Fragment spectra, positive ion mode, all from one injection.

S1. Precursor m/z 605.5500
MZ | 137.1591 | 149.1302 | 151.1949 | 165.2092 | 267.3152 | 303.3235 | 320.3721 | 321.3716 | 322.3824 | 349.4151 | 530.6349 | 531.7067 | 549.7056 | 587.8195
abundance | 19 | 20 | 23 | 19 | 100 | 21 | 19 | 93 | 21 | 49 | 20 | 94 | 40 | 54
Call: Best ion formula, uncertain: C39H73O4+. Eluted at 53.4 min.

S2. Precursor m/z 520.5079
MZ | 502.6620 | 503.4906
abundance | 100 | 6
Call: Best ion formula, uncertain: C34H66NO2+. Much of the strong signal is not assigned to this ion. Eluted at 53.5 min.

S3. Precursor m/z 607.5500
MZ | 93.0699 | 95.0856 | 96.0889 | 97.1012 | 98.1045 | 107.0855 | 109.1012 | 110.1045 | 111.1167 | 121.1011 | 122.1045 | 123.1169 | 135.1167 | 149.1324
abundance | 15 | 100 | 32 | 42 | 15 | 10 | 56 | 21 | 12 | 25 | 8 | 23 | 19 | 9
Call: By mass alone: 149.1324 C11H17+, 135.1167 C10H15+, 123.1169 C9H15+, 121.1011 C9H13+, 111.1167 C8H15+, 109.1012 C8H13+, 107.0855 C8H11+, 97.1012 C7H13+, 95.0856 C7H11+, 93.0699 C7H9+. Eluted at 53.6 min.

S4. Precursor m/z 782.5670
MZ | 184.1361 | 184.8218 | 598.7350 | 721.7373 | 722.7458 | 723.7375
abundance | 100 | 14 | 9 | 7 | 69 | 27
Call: Best ion formula, uncertain: C44H81NO8P+. Much of the strong signal is not assigned to this ion. Eluted at 53.7 min.

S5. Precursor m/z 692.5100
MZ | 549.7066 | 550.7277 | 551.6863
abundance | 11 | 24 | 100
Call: Best ion formula, uncertain: C40H70NO8+. A better scan would help confirm this. Much of the strong signal is not assigned to this ion. Eluted at 53.8 min.

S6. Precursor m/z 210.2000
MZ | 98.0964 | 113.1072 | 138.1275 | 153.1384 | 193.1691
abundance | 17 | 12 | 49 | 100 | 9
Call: Unassigned. Eluted at 53.9 min.

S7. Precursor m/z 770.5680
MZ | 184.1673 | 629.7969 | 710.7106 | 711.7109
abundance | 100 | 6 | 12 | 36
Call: Best ion formula, uncertain: C43H81NO8P+. Much of the strong signal is not assigned to this ion. Eluted at 53.9 min.

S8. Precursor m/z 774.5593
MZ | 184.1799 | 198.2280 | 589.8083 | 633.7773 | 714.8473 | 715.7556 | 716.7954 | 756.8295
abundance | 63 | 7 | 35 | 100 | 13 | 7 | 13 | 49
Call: Best ion formula, uncertain: C42H81NO9P+. A better scan would help confirm this. Much of the strong signal is not assigned to this ion. Eluted at 54.0 min.

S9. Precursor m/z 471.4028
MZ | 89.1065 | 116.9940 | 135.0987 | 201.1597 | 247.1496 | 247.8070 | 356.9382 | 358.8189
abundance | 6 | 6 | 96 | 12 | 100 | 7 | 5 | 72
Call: Best ion formula, uncertain: C28H55O5+. A better scan would help confirm this. Much of the strong signal is not assigned to this ion. Eluted at 54.1 min.

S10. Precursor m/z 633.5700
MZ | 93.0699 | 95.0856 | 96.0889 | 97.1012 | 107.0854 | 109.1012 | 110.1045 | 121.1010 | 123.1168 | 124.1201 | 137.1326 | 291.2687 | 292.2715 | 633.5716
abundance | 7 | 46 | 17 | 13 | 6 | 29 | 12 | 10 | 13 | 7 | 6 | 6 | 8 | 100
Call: By mass alone: 137.1326 C10H17+, 123.1168 C9H15+, 121.1010 C9H13+, 109.1012 C8H13+, 107.0854 C8H11+, 97.1012 C7H13+, 95.0856 C7H11+, 93.0699 C7H9+. Eluted at 54.3 min.

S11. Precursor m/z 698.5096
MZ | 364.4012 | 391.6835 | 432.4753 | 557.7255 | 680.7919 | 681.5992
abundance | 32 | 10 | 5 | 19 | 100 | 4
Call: Best ion formula, uncertain: C39H73NO7P+. Much of the strong signal is not assigned to this ion. Eluted at 54.8 min.

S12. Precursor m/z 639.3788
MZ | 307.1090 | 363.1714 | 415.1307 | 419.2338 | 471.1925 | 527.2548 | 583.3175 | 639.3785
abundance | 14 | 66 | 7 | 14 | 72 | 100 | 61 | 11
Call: Neutral losses: C4H8 to 583.3175. Ranked ion formulas (unconfirmed): C38H56O6P+ (score 0.32, explains 100%). Eluted at 54.8 min.

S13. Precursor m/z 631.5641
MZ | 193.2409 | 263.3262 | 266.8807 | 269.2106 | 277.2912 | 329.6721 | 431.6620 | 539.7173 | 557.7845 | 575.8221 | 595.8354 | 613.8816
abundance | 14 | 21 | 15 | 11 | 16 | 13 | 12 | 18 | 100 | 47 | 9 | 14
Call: The ion is C41H75O4+. A better scan would help confirm this. Eluted at 54.9 min.

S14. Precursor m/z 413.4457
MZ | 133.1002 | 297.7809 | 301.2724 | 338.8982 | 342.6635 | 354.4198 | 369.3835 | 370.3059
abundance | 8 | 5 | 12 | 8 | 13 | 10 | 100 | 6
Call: By mass alone: 133.1002 C10H13+. Ranked ion formulas (unconfirmed): C26H57N2O+ (score 0.15, explains 30%). Eluted at 54.9 min.

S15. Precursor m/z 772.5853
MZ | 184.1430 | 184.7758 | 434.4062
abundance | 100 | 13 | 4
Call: Best ion formula, uncertain: C43H83NO8P+. Much of the strong signal is not assigned to this ion. Eluted at 54.9 min.

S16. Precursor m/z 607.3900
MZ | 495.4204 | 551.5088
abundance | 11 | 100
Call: Best ion formula, uncertain: C38H56O4P+. A better scan would help confirm this. Much of the strong signal is not assigned to this ion. Eluted at 55.0 min.

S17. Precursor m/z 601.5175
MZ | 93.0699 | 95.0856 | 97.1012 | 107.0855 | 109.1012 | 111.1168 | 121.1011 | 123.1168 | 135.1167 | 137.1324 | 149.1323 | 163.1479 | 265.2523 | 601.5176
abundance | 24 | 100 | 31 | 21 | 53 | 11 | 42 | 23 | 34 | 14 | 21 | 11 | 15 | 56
assignment | C7H9+ | C7H11+ | C7H13+ | C8H11+ | C8H13+ | C8H15+ | C9H13+ | C9H15+ | C10H15+ | C10H17+ | C11H17+ | C12H19+ | C18H33O+ | C39H69O4+ precursor
Call: Ion C39H69O4+, likely [M+H-H2O]+ of C39H70O5; structure open. Eluted at 55.1 min.

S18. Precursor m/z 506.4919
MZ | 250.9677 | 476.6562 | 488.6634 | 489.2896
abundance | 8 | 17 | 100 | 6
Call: The ion is C33H64NO2+. A better scan would help confirm this. Much of the strong signal is not assigned to this ion. Eluted at 55.1 min.

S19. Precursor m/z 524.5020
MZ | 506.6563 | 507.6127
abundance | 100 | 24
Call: Best ion formula, uncertain: C33H66NO3+. A better scan would help confirm this. Eluted at 55.1 min.

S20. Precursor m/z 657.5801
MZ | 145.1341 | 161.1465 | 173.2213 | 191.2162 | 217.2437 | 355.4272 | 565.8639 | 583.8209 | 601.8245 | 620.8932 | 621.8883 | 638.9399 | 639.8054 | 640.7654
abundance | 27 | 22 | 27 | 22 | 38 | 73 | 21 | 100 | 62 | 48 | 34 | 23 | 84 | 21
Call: The ion is C43H77O4+. A better scan would help confirm this. Eluted at 55.2 min.

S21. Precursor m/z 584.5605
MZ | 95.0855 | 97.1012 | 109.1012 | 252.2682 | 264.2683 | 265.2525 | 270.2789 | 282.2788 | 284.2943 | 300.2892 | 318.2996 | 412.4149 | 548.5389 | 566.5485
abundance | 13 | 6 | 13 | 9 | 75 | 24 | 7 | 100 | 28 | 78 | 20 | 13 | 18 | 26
assignment | C7H11+ | C7H13+ | C8H13+ | C17H34N+ | C18H34N+ | C18H33O+ | C17H36NO+ | C18H36NO+ | C18H38NO+ | C18H38NO2+ | C18H40NO3+ | C26H54NO2+ | C36H70NO2+ (loss of 2 H2O) | C36H72NO3+ (loss of H2O)
Call: Likely the lipid Cer 36:0;O3 (C36H73NO4, [M+H]+). Eluted at 55.3 min.

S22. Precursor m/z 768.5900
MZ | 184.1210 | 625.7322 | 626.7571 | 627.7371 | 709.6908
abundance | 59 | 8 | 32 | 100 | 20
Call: Best ion formula, uncertain: C44H83NO7P+. A better scan would help confirm this. Much of the strong signal is not assigned to this ion. Eluted at 55.3 min.

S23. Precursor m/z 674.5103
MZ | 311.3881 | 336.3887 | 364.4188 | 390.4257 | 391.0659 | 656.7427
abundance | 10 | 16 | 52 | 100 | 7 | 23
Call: Best ion formula, uncertain: C37H73NO7P+. Eluted at 55.5 min.

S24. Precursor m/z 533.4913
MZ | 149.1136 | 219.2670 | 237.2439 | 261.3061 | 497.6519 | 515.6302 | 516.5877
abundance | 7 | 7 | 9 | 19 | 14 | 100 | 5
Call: The ion is C35H65O3+. A better scan would help confirm this. Much of the strong signal is not assigned to this ion. Eluted at 55.7 min.

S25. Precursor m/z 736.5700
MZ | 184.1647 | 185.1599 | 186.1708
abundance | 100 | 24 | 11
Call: Best ion formula, uncertain: C43H78NO8+. Much of the strong signal is not assigned to this ion. Eluted at 56.0 min.

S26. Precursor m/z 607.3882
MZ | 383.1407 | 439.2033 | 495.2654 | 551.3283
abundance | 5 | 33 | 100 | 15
assignment | C22H24O4P+ | C26H32O4P+ | C30H40O4P+ | C34H48O4P+ (loss of C4H8)
Call: Ion C38H56O4P+, likely [M+H]+ of C38H55O4P; structure open. Likely class: Organic phosphoric acids and derivatives. Eluted at 56.1 min.
Ranked candidates for C38H55O4P [M+H]+: 0.16 CC(C)(C)c1ccc(OP(=O)(Oc2ccc(C(C)(C)C)cc2C(C)(C)C)Oc2ccc(C(C)(C)C)cc2C(C)(C)C)cc1 (in silico); 0.04 (2-tert-butylphenyl) bis(2,4-ditert-butylphenyl) phosphate, CC(C)(C)c1ccc(OP(=O)(Oc2ccccc2C(C)(C)C)Oc2ccc(C(C)(C)C)cc2C(C)(C)C)c(C(C)(C)C)c1; 0.80 none of these

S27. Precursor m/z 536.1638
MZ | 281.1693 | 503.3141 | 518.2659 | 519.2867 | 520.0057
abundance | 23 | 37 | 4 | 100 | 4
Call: Likely siloxane background ion. A better scan would help confirm this. Eluted at 56.1 min.

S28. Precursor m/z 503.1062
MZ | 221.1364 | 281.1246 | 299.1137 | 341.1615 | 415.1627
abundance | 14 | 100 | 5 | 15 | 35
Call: Likely siloxane background ion. A better scan would help confirm this. Eluted at 56.2 min.

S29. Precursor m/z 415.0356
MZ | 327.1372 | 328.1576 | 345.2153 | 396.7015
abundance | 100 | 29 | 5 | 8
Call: Likely inorganic or metal-containing ion. A better scan would help confirm this. Eluted at 56.2 min.

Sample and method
Organism or sample type: Homo sapiens
Acquired on: LTQ Orbitrap Velos
Run details: method: lipidomics LC-MS/MS positive mode, HSS T3 column, LTQ Orbitrap Velos; treatment: icMERS-CoV infection; material: primary human airway epithelial cells; time: 12 h
Study: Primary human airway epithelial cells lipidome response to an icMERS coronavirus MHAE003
